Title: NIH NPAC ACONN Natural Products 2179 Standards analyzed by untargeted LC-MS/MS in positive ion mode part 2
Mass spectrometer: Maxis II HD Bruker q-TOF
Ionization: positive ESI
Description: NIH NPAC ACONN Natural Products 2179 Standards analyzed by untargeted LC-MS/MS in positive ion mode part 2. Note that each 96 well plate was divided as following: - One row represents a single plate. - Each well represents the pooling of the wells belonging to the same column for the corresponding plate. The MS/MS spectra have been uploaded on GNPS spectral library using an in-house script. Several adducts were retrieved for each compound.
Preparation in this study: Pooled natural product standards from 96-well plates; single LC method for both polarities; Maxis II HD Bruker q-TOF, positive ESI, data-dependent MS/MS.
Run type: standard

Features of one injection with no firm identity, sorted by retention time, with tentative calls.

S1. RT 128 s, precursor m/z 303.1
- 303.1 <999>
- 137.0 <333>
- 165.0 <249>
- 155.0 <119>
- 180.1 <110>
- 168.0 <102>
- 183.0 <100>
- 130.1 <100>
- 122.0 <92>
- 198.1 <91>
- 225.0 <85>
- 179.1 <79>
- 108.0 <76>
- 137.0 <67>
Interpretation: Ion formula C15H20NaO5+; adduct and structure open. This ion alone may not settle the call.

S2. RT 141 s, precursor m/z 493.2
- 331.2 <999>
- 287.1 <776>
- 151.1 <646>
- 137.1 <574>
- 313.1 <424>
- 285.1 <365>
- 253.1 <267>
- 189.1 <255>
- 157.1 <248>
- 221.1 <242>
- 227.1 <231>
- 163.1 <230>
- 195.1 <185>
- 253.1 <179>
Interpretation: Ion formula C25H33O10+; adduct and structure open. (p = 0.96)

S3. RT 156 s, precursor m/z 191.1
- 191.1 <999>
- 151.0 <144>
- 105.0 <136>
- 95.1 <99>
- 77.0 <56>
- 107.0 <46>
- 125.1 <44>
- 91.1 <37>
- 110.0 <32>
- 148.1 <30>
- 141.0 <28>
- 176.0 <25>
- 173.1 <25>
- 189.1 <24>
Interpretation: Ion C11H11O3+, likely [M+H]+ of C11H10O3; structure open. (p = 0.79).
Structure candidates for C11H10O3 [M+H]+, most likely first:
  7-Hydroxy-3,5-dimethyl-1H-isochromen-1-one, Cc1cc2c(C)cc(O)cc2c(=O)o1 (0.47)
  other (0.53)

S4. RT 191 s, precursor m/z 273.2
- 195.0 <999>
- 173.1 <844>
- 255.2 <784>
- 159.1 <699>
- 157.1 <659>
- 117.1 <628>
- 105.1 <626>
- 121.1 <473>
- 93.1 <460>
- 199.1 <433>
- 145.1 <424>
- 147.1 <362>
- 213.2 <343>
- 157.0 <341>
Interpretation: Ion formula probably C19H29O+. (p = 0.87)

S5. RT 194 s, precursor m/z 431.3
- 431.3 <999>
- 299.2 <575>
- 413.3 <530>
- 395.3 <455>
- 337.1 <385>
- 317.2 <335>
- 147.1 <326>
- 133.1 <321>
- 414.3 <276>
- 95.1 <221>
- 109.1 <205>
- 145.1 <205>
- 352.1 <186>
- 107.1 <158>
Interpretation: Ion formula probably C27H43O4+. Possibly formed in the source. (p = 0.89)

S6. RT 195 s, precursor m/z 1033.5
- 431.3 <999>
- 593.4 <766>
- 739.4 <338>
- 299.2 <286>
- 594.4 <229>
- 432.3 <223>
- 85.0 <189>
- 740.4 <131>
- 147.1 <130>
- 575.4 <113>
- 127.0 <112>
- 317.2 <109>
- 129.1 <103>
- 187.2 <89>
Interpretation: Ion formula probably C50H81O22+. (p = 0.82).
Structure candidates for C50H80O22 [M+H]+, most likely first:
  CC1CCC2(OC1)OC1CC3C4CC=C5CC(O)CC(OC6OC(CO)C(O)C(OC7OCC(O)C(O)C7O)C6OC6OC(C)C(O)C(OC7OC(CO)C(O)C(O)C7O)C6O)C5(C)C4CCC3(C)C1C2C (0.11)
  CC1OC(OC2C(OC3CCC4(C)C(=CCC5C4CCC4(C)C5CC5OC6(CCC(C)(COC7OC(CO)C(O)C(O)C7O)O6)C(C)C54)C3)OC(CO)C(O)C2OC2OCC(O)C(O)C2O)C(O)C(O)C1O (0.10)
  CC1CCC2(OC1)OC1CC3C4CC=C5CC(O)CC(OC6OC(CO)C(O)C(OC7OC(C)C(O)C(OC8OC(CO)C(O)C(O)C8O)C7OC7OCC(O)C(O)C7O)C6O)C5(C)C4CCC3(C)C1C2C (0.06)
  CC1CCC2(OC1)OC1CC3(O)C4CC=C5CC(OC6OC(C)C(OC7OC(CO)C(O)C(OC8OC(CO)C(O)C8O)C7OC7OC(CO)C(O)C(O)C7O)C(O)C6O)CCC5(C)C4CCC3(C)C1C2C (0.05)
  CC1CCC2(OC1)OC1CC3C4CC=C5CC(OC6OC(CO)C(OC7OCC(O)C(O)C7O)C(O)C6OC6OC(C)C(O)C(O)C6O)CCC5(C)C4CCC3(C)C1C2COC1OC(CO)C(O)C(O)C1O (0.05)
  other (0.63)

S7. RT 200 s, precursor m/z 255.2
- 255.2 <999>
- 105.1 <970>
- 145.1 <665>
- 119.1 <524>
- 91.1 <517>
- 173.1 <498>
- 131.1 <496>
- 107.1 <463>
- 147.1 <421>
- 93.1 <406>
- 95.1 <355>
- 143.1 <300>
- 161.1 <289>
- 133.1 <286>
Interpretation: Ion formula probably C19H27+. (p = 0.80)

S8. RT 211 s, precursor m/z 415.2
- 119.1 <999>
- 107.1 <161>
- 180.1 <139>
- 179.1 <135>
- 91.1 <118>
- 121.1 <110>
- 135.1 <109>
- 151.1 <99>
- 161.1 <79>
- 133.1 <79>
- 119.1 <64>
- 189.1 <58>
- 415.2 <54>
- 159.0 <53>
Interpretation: Ion formula probably C24H31O6+. (p = 0.79).
Structure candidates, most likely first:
  COCC(Cc1ccc(OC)c(OC)c1)C(COC)Cc1cc(OC)c2c(c1)OCO2 as [M+H-H2O]+ (0.10)
  CCc1ccc(C2OC3COC(c4ccc(CC)cc4)OC3C(C(O)CO)O2)cc1 as [M+H]+ (0.06)
  other (0.84)

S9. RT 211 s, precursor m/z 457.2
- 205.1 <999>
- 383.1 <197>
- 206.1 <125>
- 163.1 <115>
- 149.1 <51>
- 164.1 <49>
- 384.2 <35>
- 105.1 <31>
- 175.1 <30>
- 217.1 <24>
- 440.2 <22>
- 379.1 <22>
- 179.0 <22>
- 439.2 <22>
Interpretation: Ion formula probably C26H33O7+. (p = 0.55)

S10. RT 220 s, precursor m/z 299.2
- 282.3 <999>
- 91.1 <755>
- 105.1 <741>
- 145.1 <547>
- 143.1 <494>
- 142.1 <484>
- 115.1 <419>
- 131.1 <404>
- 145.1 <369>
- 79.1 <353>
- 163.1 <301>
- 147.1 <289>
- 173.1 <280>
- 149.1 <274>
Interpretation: Ion formula probably C19H23O3+. (p = 0.71)

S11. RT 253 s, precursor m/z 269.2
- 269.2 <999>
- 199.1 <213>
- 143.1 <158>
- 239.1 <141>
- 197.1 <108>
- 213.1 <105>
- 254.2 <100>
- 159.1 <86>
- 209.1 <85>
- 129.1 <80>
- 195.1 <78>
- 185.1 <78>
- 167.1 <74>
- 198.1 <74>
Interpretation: Ion formula probably C19H25O+.

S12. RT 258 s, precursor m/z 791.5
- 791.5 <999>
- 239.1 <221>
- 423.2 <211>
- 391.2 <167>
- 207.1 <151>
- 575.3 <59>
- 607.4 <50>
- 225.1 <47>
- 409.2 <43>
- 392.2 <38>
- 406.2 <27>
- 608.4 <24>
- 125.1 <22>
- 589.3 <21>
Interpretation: [M+Na]+ of C41H68O13, probably CCC(O)CC1CCC(C(C)C(=O)OC(C)CC2CCC(C(C)C(=O)OC(C)CC3CCC(C(C)C(=O)OC(C)CC4CCC(C(C)C(=O)O)O4)O3)O2)O1. Likely class: Carboxylic acids and derivatives. (p = 0.82).
Structure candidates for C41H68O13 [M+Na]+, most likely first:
  CCC(O)CC1CCC(C(C)C(=O)OC(C)CC2CCC(C(C)C(=O)OC(C)CC3CCC(C(C)C(=O)OC(C)CC4CCC(C(C)C(=O)O)O4)O3)O2)O1 (0.82)
  other (0.18)

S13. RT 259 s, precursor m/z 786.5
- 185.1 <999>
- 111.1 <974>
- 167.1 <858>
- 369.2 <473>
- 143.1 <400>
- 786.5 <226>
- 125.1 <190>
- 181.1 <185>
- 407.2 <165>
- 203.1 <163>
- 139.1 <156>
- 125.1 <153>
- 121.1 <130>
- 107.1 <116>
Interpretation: [M+NH4]+ of C41H68O13; best candidate, uncertain: CCC(O)CC1CCC(C(C)C(=O)OC(C)CC2CCC(C(C)C(=O)OC(C)CC3CCC(C(C)C(=O)OC(C)CC4CCC(C(C)C(=O)O)O4)O3)O2)O1. Likely class: Carboxylic acids and derivatives. (p = 0.55).
Structure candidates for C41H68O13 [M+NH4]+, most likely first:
  CCC(O)CC1CCC(C(C)C(=O)OC(C)CC2CCC(C(C)C(=O)OC(C)CC3CCC(C(C)C(=O)OC(C)CC4CCC(C(C)C(=O)O)O4)O3)O2)O1 (0.55)
  CCC(CC1CCC(C(C)C(=O)OC(C)CC2CCC(C(C)C(=O)O)O2)O1)OC(=O)C(C)C1CCC(CC(C)OC(=O)C(C)C2CCC(CC(C)O)O2)O1 (in silico) (0.04)
  other (0.41)

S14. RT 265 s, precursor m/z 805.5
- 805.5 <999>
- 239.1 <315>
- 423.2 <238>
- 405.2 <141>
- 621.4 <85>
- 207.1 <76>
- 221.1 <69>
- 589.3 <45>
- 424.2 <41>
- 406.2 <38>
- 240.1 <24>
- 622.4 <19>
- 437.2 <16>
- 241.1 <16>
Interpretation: [M+Na]+ of C42H70O13; a weak lead is CCC(O)CC1CCC(C(C)C(=O)OC(C)CC2CCC(C(C)C(=O)OC(CC)CC3CCC(C(C)C(=O)OC(C)CC4CCC(C(C)C(=O)O)O4)O3)O2)O1 or something close to it. Likely class: Carboxylic acids and derivatives. (p = 0.51).
Structure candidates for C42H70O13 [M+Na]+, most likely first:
  CCC(O)CC1CCC(C(C)C(=O)OC(C)CC2CCC(C(C)C(=O)OC(CC)CC3CCC(C(C)C(=O)OC(C)CC4CCC(C(C)C(=O)O)O4)O3)O2)O1 (0.25)
  CCC(O)CC1CCC(C(C)C(=O)OC(CC)CC2CCC(C(C)C(=O)OC(C)CC3CCC(C(C)C(=O)OC(C)CC4CCC(C(C)C(=O)O)O4)O3)O2)O1 (0.12)
  CCC(O)CC1CCC(C(C)C(=O)OC(C)CC2CCC(C(C)C(=O)OC(C)CC3CCC(C(C)C(=O)OC(C)CC4CCC(C(C)C(=O)OC)O4)O3)O2)O1 (in silico) (0.04)
  CCC(O)CC1CCC(C(C)C(=O)OC(C)CC2CCC(C(C)C(=O)OC(C)CC3CCC(C(C)C(=O)OC(CC)CC4CCC(C(C)C(=O)O)O4)O3)O2)O1 (in silico) (0.04)
  other (0.55)

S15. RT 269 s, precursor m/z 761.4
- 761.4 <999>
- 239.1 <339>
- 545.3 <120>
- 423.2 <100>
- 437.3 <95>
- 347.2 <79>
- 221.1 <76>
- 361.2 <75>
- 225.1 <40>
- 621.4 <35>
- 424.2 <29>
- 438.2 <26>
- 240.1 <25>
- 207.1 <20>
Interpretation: Ion formula probably C40H66NaO12+. (p = 0.54)
